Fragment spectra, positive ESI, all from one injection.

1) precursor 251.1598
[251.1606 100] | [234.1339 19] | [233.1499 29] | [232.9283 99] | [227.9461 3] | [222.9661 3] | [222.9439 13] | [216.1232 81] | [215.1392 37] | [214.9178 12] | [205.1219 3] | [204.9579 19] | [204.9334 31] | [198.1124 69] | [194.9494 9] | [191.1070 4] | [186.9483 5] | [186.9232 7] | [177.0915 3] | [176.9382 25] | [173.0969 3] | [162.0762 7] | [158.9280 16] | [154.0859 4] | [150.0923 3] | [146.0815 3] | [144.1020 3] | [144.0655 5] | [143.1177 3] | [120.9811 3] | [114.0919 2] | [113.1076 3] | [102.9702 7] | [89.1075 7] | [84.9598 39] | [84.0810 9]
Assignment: Likely formula C10H22N2O5 ([M+H]+, ion C10H23N2O5+). Observed at 34 s.

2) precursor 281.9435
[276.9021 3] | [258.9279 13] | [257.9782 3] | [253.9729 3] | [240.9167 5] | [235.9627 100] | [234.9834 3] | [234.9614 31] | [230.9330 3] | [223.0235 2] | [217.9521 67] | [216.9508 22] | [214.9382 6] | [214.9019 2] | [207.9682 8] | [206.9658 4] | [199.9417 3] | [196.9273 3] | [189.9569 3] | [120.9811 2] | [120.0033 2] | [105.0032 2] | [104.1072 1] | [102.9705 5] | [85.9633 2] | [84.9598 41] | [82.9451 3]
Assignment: Reads as inorganic or metal-containing ion. Observed at 36 s.

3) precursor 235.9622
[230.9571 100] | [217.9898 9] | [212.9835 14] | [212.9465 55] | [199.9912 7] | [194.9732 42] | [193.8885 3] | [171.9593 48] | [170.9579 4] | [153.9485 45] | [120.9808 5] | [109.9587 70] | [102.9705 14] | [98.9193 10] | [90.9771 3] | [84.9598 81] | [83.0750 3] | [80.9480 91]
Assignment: Reads as inorganic or metal-containing ion. Observed at 36 s.

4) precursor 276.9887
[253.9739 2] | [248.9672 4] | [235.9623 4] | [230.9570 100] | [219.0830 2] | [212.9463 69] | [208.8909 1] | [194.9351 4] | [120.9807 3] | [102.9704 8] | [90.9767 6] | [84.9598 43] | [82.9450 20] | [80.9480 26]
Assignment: Reads as inorganic or metal-containing ion. Observed at 36 s.

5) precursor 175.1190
[175.1191 100] (precursor) | [158.0925 27] (C6H12N3O2+ (NH3 lost)) | [157.1087 6] (C6H13N4O+ (H2O lost)) | [151.9785 6] | [151.9398 2] | [141.0658 1] | [140.0813 1] | [133.9678 3] | [130.0975 29] (C5H12N3O+ (CH3NO lost)) | [129.1026 1] | [129.0207 1] | [116.0706 72] (C5H10NO2+ (piece *CCCC(N)C(=O)O)) | [116.0018 2] | [115.9579 2] | [115.0868 3] | [114.1025 2] | [113.0712 1] | [112.0870 10] (C5H10N3+ (CH5NO2 lost)) | [98.0600 1] | [97.9914 1] | [97.0761 1] | [92.9497 3] | [88.0759 1] | [88.0396 1] | [84.0810 2] | [80.9479 2]
Assignment: [M+H]+ of C6H14N4O2, probably Arginine, NC(N)=NCCCC(N)C(=O)O. Class: Carboxylic acids and derivatives. Observed at 37 s.
Candidates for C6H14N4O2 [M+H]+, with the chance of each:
- Arginine, NC(N)=NCCCC(N)C(=O)O 88%
- none of these 12%

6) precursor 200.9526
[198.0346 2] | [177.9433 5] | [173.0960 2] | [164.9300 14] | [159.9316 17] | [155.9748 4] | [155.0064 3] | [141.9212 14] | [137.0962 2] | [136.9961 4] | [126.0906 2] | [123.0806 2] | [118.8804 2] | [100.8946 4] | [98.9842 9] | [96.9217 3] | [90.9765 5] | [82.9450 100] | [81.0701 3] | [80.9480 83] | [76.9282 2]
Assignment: Reads as inorganic or metal-containing ion. This scan alone may not settle the call. Observed at 38 s.

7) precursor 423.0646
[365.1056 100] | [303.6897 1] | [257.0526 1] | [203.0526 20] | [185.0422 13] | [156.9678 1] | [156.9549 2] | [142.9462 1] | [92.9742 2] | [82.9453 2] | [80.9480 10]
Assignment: Reads as metal adduct ion. Observed at 40 s.

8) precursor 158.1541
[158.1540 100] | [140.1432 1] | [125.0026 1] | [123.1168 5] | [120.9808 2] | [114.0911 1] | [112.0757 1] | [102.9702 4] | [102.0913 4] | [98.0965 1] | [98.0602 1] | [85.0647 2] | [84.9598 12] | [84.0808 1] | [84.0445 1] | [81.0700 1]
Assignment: The ion is C9H20NO+. This scan alone may not settle the call. Observed at 42 s.

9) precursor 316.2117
[316.2153 53] (precursor) | [299.1123 19] | [298.1293 19] | [298.0938 8] | [281.1311 7] | [281.1018 39] | [280.1201 7] | [275.1405 6] | [263.1268 10] | [263.0922 9] | [256.0761 7] | [253.1075 17] | [245.0823 6] | [242.1378 11] (C12H20NO4+ (C4H10O lost)) | [238.1075 7] | [235.0970 11] | [220.0989 8] | [219.1012 8] | [217.0864 6] | [216.1232 100] (C10H18NO4+) | [203.0700 6] | [196.0972 6] | [193.0866 9] | [189.0908 7] | [176.0916 28] (C7H14NO4+) | [165.0908 6] (C10H13O2+) | [163.0754 9] (C10H11O2+) | [159.0783 6] | [159.0655 30] (C7H11O4+) | [137.0600 7] (C8H9O2+) | [115.0388 7] (C5H7O3+) | [109.0648 6] (C7H9O+) | [99.0443 6] (C5H7O2+) | [87.0442 8] (C4H7O2+) | [84.0809 8] (C5H10N+) | [81.0698 7] (C6H9+)
Assignment: Likely formula C16H29NO5 ([M+H]+, ion C16H30NO5+). Observed at 184 s.
Candidates, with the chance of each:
- Artemether, COC1OC2OC3(C)CCC4C(C)CCC(C1C)C24OO3 as [M+NH4]+ 16%
- COC(=O)CCC(=O)OCCN1C(C)(C)CC(O)CC1(C)C as [M+H]+ 8%
- C=C(CC(=O)OC)OOCCN1C(C)(C)CC(O)CC1(C)C as [M+H]+ 7%
- COC(=O)CCC(=O)OCCN1C(C)(C)CCC(O)C1(C)C as [M+H]+ 4%
- none of these 65%

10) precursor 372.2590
[355.1409 17] | [355.1021 10] | [354.1157 11] | [340.1024 8] | [337.1293 27] | [337.0914 16] | [336.1102 10] | [327.2013 80] (C14H31O8+ (C2H7N lost)) | [322.0926 5] | [319.1180 19] | [319.0827 8] | [312.1067 5] | [309.1300 12] | [309.1028 10] | [308.1140 9] | [301.1078 10] | [294.0983 10] | [291.1226 14] | [291.0864 13] | [283.1746 7] (C12H27O7+ (C4H11NO lost)) | [277.1066 5] | [273.1119 11] | [263.0911 8] | [259.0963 7] | [245.1174 6] | [239.1491 7] (C10H23O6+) | [231.1020 8] | [231.0654 6] | [229.1217 5] | [217.0852 6] | [213.0911 6] | [205.0859 7] | [189.0912 6] (C12H13O2+) | [177.1123 30] (C8H17O4+) | [133.0858 89] (C6H13O3+) | [89.0597 100] (C4H9O2+)
Assignment: Likely formula C16H34O8 ([M+NH4]+, ion C16H38NO8+). This scan alone may not settle the call. Observed at 200 s.

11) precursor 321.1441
[321.1452 100] (precursor) | [304.1175 6] (C16H18NO5+ (NH3 lost)) | [303.1699 5] | [303.1326 20] | [303.0940 6] | [289.1186 15] (C15H17N2O4+ (CH4O lost)) | [285.1141 4] | [280.1558 4] | [280.1173 3] (C14H18NO5+ (C2H3N lost)) | [277.1569 3] | [276.1244 5] | [275.1346 7] | [261.1218 6] | [258.1118 4] (C15H16NO3+ (CH5NO2 lost)) | [257.1547 3] | [257.1180 5] | [243.1124 4] (C14H15N2O2+ (C2H6O3 lost)) | [239.1426 3] | [229.1221 5] (C15H17O2+ (CH4N2O3 lost)) | [215.1055 7] | [201.0910 5] (C13H13O2+) | [189.0911 3] (C12H13O2+) | [187.1118 4] (C13H15O+) | [175.1120 3] (C12H15O+) | [173.0962 5] (C12H13O+) | [171.0807 3] (C12H11O+) | [161.0959 3] (C11H13O+) | [159.1170 3] (C12H15+) | [159.0801 3] (C11H11O+) | [157.1020 3] (C12H13+) | [145.1011 3] (C11H13+) | [145.0647 3] (C10H9O+) | [133.1012 3] (C10H13+) | [124.0759 5] (C7H10NO+) | [110.0600 3] (C6H8NO+) | [109.0645 3] (C7H9O+)
Assignment: Best ion formula, uncertain: C16H21N2O5+. Observed at 211 s.
Candidates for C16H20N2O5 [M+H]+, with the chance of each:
- CC1CCC2C(OC(=O)C23CCN=N3)C2(C)OC(=O)C=CC12O 8%
- CC1CCC2C(OC(=O)C23CCN=N3)C(C)(O)C12C=CC(=O)O2 7%
- none of these 85%

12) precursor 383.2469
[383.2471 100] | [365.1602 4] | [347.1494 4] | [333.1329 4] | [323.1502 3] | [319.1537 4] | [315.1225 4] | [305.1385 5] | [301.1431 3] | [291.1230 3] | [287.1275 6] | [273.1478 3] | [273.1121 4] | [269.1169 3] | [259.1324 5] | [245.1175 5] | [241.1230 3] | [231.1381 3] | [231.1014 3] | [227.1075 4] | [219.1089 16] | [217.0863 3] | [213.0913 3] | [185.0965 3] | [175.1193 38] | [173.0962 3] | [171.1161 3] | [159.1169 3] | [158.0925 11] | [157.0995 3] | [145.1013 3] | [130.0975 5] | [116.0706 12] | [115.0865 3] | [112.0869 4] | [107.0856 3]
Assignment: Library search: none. No confident formula. Fragments with one fitting formula: 159.1169 C12H15+, 158.0925 C6H12N3O2+, 145.1013 C11H13+, 130.0975 C5H12N3O+, 116.0706 C5H10NO2+, 115.0865 C5H11N2O+, 112.0869 C5H10N3+, 107.0856 C8H11+. Observed at 368 s.

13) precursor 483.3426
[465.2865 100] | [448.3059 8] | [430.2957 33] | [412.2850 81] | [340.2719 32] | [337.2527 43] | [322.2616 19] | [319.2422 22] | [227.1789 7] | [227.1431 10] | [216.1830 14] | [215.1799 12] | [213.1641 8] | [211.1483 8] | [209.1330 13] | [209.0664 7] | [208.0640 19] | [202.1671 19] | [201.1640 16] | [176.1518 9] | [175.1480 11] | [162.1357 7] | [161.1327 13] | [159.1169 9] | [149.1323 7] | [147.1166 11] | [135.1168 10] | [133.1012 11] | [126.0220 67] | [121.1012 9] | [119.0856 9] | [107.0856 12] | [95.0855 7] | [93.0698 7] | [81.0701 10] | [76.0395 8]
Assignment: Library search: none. No confident formula. Fragments with one fitting formula: 161.1327 C12H17+, 159.1169 C12H15+, 149.1323 C11H17+, 147.1166 C11H15+, 135.1168 C10H15+, 133.1012 C10H13+, 121.1012 C9H13+, 119.0856 C9H11+, 107.0856 C8H11+, 95.0855 C7H11+, 93.0698 C7H9+, 81.0701 C6H9+, 76.0395 C2H6NO2+. Observed at 466 s.

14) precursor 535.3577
[535.3576 100] (precursor) | [475.3024 3] | [449.3214 11] (C21H42N6NaO3+ (C4H6O2 lost)) | [393.2466 3] | [333.1881 12] (C12H25N6O5+) | [307.2106 74] (C14H28N4NaO2+) | [249.1273 2] | [203.1063 4] (C13H15O2+) | [181.0851 2] | [175.1121 3] (C12H15O+) | [167.0707 2] | [163.0749 3] | [147.0801 3] (C10H11O+) | [144.8680 2] | [143.0864 3] | [139.0395 3] | [137.0961 3] (C9H13O+) | [109.0646 2] | [107.0857 3] | [95.0859 2] | [93.0701 2] | [81.0701 2]
Assignment: Likely formula C25H48N6O5 ([M+Na]+, ion C25H48N6NaO5+). Observed at 519 s.
Candidates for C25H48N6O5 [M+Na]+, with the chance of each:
- CC(C)OC(=O)NCCCCCCNC(=O)NCCCCCCNC(=O)NCCCCCCN=C=O (in silico) 14%
- none of these 86%

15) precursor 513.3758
[513.3763 6] (precursor) | [453.3197 3] | [427.3397 1] | [371.2640 2] | [345.2829 3] | [311.2079 9] (C15H27N4O3+) | [285.2285 68] (C14H29N4O2+) | [203.1754 11] (C10H23N2O2+) | [143.1179 100] (C7H15N2O+) | [126.0911 2] | [117.1387 5] (C6H17N2+) | [109.0649 1] | [100.1121 6] (C6H14N+) | [98.0965 1] | [83.0857 2]
Assignment: Best ion formula, uncertain: C25H49N6O5+. This ion alone may not settle the call. Observed at 520 s.

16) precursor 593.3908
[593.3914 100] (precursor) | [544.6580 3] | [461.8092 3] | [387.2747 4] | [289.7980 3] | [219.1091 60] (C7H15N4O4+) | [175.1189 53] (C6H15N4O2+) | [158.0928 6] (C6H12N3O2+) | [140.9711 3] | [130.0979 4] (C5H12N3O+) | [129.9823 3] | [119.0863 3] (C9H11+) | [116.0706 6] (C5H10NO2+) | [109.1008 3] (C8H13+) | [107.0857 3] (C8H11+) | [97.9080 3] | [87.9436 3] | [86.9793 3] | [81.0703 3] (C6H9+)
Assignment: Best ion formula, uncertain: C31H53N4O7+. Observed at 524 s.

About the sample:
Source given for the study: environmental samples
Acquired on: Q Exactive
Material: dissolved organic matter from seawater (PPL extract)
Extract: solid phase extraction (PPL), methanol
Method: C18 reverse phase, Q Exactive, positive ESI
Dataset: Lab ETNP 2017 and 2018
